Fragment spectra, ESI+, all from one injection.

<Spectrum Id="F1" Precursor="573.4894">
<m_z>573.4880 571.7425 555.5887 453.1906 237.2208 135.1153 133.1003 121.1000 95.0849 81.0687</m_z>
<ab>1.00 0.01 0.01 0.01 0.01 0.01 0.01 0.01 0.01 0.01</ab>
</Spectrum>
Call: Tentative composition C37H65O4+. tR 9.0 min.
Fragment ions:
  m/z 573.4880 C37H65O4+ precursor
  m/z 237.2208 C16H29O+
  m/z 133.1003 C10H13+
  m/z 121.1000 C9H13+
  m/z 95.0849 C7H11+
  m/z 81.0687 C6H9+

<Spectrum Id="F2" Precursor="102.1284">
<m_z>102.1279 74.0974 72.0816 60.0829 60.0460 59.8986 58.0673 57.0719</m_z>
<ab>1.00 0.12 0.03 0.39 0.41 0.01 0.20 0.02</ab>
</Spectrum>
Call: Tentative composition C6H16N+. tR 9.2 min.

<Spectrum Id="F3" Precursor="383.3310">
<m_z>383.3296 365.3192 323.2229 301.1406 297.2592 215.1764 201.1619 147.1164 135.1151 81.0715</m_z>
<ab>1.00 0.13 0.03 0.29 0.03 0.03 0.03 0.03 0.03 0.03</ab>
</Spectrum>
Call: Composition C27H43O+; not identified further. tR 9.5 min.

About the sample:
Sample origin: Homo sapiens
This injection: dose: 200 uM; treatment: oleic acid; material: cells; time: 24 h; medium: delipidated serum DMEM; genotype: GCKR knockdown; method: QTOF positive mode; strain: Huh7 Lok cell line
Data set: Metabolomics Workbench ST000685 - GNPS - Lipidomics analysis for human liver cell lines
Keywords: Metabolomics Workbench, ST000685, MS analysis
